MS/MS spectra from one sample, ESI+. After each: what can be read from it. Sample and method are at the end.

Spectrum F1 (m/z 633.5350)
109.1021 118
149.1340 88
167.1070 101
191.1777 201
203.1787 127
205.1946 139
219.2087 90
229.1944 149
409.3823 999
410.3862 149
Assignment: By mass alone: 149.1340 C11H17+, 109.1021 C8H13+. Formula candidates: C42H69N2O2+ (score 0.18, explains 96%). Elutes at 1021 s.

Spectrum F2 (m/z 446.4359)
85.0671 532
95.0873 524
109.1018 608 C8H13+
137.1326 663 C10H17+
149.1317 588 C11H17+
163.1474 497 C12H19+
191.1783 999 C14H23+
219.2100 415 C16H27+
409.3827 670
427.3921 534
Assignment: Likely formula C30H52O ([M+NH4]+, ion C30H56NO+). Estimated probability 0.82. Elutes at 1018 s.

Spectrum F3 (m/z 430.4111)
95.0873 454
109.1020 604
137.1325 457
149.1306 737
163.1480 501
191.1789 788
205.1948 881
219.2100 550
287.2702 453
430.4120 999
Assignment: By mass alone: 109.1020 C8H13+. Elutes at 1026 s.

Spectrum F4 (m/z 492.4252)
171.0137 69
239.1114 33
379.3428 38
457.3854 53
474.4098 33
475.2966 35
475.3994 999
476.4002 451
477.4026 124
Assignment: Precursor loses NH3 to 475.3994. Elutes at 1020 s.

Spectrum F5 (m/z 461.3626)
85.1025 33
107.0513 36
145.0283 40 C9H5O2+
149.0981 48
177.0535 841 C10H9O3+
178.0569 89
195.0649 999 C10H11O4+
196.0670 147
461.3610 229 precursor
Assignment: Tentatively nonadecyl (E)-3-(4-hydroxy-3-methoxyphenyl)prop-2-enoate, CCCCCCCCCCCCCCCCCCCOC(=O)C=Cc1ccc(O)c(OC)c1 or a related isomer (C29H48O4, [M+H]+). Estimated probability 0.60. Elutes at 1019 s.
Possible structures for C29H48O4 [M+H]+ (probability): nonadecyl (E)-3-(4-hydroxy-3-methoxyphenyl)prop-2-enoate, CCCCCCCCCCCCCCCCCCCOC(=O)C=Cc1ccc(O)c(OC)c1: 0.60; none of these: 0.40

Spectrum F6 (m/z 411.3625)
97.0658 113 C6H9O+
109.0651 115 C7H9O+
109.1017 51 C8H13+
149.1321 51 C11H17+
191.1784 72 C14H23+
205.1937 56 C15H25+
219.2099 44 C16H27+
313.2519 57 C22H33O+
409.3822 143
411.3621 999 precursor
Assignment: Likely formula C29H46O ([M+H]+, ion C29H47O+). Estimated probability 0.99. Elutes at 1014 s.

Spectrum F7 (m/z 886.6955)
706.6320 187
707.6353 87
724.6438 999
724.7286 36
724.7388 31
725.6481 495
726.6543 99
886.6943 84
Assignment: Precursor loses C6H10O5 to 724.6438, C6H12O6 to 706.6320. Elutes at 1028 s.

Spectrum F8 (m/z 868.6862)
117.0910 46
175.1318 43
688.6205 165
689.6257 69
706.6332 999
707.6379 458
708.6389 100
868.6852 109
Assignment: Precursor loses C6H10O5 to 706.6332, C6H12O6 to 688.6205. Elutes at 1004 s.

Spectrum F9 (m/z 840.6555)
660.5900 191 C42H78NO4+
661.5950 90
678.6024 999 C42H80NO5+
679.6070 479
680.6093 95
840.6557 48 precursor
Assignment: Likely the lipid HexCer 42:3;O4 (C48H89NO10, [M+H]+). Estimated probability 0.81. Elutes at 1029 s.

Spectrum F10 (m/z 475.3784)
81.0729 51
105.0745 55
107.0490 119 C7H7O+
109.0645 71 C7H9O+
133.0647 294 C9H9O+
147.1160 276
175.1109 999
176.1138 164
177.1264 61
475.3813 42
Assignment: Likely formula C28H52O4 ([M+Na]+, ion C28H52NaO4+). This ion alone may not settle the call. Estimated probability 0.77. Elutes at 1005 s.

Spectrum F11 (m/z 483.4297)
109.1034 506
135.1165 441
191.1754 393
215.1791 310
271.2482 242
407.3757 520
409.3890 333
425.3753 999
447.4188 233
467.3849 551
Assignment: Tentative composition C32H55N2O+. This ion alone may not settle the call. Some main peaks are unassigned, so the spectrum may be mixed. Elutes at 1010 s.

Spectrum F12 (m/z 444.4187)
149.1322 220 C11H17+
163.1482 268 C12H19+
191.1786 587 C14H23+
203.1775 269 C15H23+
217.1941 212 C16H25+
219.2089 361 C16H27+
409.3811 999 C30H49+
410.3839 324
427.3916 716 C30H51O+
428.3946 244
Assignment: Likely formula C30H50O ([M+NH4]+, ion C30H54NO+). Estimated probability 0.74. Elutes at 1034 s.
Possible structures for C30H50O [M+NH4]+ (probability): beta-amyrin, CC1(C)CCC2(C)CCC3(C)C(=CCC4C5(C)CCC(O)C(C)(C)C5CCC43C)C2C1: 0.22; CC(C)C1=C2CCC3(C)C(CCC4C5(C)CCC(O)C(C)(C)C5CCC43C)C2(C)CC1: 0.04; none of these: 0.74

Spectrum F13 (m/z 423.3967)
123.1189 275
135.1160 252 C10H15+
149.1321 466 C11H17+
163.1474 369 C12H19+
191.1790 307 C14H23+
203.1779 241 C15H23+
205.1936 319 C15H25+
217.1942 265 C16H25+
219.2096 243 C16H27+
423.3948 999 precursor
Assignment: Tentative composition C31H51+. A better scan would help confirm this. Estimated probability 0.79. Elutes at 1035 s.

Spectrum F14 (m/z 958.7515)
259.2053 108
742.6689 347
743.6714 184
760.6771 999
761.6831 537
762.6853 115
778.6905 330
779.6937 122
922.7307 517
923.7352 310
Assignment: Precursor loses 2 H2O to 922.7307, C6H12O6 to 778.6905. Elutes at 1032 s.

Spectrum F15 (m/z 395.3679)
95.0872 221 C7H11+
135.1156 222 C10H15+
149.1327 176 C11H17+
161.1350 236
175.1477 195 C13H19+
177.1599 155
191.1783 266 C14H23+
203.1779 215 C15H23+
271.2430 160 C20H31+
395.3652 999 precursor
Assignment: Tentative composition C29H47+. Estimated probability 0.84. Elutes at 1005 s.
Possible structures for C29H46 [M+H]+ (probability): C=C(C)C1CCC2(C)CCC3C(CCC4C3(C)CCC3C(C)(C)C=CCC34C)C12: 0.13; CC1=CCCC2(C)C1CCC1(C)C2CC=C2C3CC(C)(C)CCC3(C)CCC21C: 0.09; C=C1CC2CC3C4CCCC(C)(C)C4CCC3(C)C3(C)CCC4(C)CCC1C4C23: 0.07; none of these: 0.71

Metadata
Instrument: Maxis II q-TOF
Preparation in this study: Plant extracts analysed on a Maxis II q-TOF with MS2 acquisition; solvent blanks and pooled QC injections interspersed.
Run details: run type: pooled QC
Study: Various plant parts
MassIVE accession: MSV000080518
